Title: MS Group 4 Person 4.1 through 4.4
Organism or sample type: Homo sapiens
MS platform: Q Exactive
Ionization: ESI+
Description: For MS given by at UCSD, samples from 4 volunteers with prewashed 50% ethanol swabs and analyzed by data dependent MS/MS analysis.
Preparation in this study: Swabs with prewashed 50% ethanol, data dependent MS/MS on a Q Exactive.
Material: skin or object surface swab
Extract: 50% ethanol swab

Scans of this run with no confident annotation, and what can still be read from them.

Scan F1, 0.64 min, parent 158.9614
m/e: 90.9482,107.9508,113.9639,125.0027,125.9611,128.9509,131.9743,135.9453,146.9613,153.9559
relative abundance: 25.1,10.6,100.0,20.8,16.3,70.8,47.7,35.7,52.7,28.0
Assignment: Reads as inorganic or metal-containing ion. Confidence 0.80.

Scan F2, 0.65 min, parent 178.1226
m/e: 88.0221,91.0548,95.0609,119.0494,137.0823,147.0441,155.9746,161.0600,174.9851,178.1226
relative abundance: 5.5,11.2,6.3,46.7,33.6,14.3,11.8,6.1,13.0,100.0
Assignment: The ion is C11H16NO+. This scan alone may not settle the call.

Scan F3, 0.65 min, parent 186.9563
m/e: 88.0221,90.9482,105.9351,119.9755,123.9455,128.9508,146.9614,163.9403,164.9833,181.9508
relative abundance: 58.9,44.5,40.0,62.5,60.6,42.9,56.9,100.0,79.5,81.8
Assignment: Reads as inorganic or metal-containing ion. Confidence 0.80.

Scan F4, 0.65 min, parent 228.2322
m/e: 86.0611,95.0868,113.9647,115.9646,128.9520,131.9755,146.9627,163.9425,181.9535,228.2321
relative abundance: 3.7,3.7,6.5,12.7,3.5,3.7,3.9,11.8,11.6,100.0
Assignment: Reads as inorganic or metal-containing ion. This scan alone may not settle the call. Confidence 0.78.

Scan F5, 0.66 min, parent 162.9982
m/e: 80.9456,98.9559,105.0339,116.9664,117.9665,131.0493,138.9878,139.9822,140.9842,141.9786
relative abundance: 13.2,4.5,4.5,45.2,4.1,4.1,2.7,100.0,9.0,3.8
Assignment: Reads as inorganic or metal-containing ion. Confidence 0.80.

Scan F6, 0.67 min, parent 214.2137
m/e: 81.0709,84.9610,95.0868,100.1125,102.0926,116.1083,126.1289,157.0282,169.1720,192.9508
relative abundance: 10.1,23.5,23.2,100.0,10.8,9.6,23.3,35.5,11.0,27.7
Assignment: Unknown.

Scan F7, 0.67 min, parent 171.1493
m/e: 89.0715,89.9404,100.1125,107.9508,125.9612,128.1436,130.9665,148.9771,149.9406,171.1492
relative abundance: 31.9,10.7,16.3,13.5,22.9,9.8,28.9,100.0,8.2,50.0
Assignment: Tentative composition C9H19N2O+. This scan alone may not settle the call. Much of the strong signal is not assigned to this ion.

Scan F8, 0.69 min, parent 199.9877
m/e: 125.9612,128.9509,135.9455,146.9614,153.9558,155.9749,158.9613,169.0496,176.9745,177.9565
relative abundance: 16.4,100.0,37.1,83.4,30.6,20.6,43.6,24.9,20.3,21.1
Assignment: Reads as inorganic or metal-containing ion. Confidence 0.80.
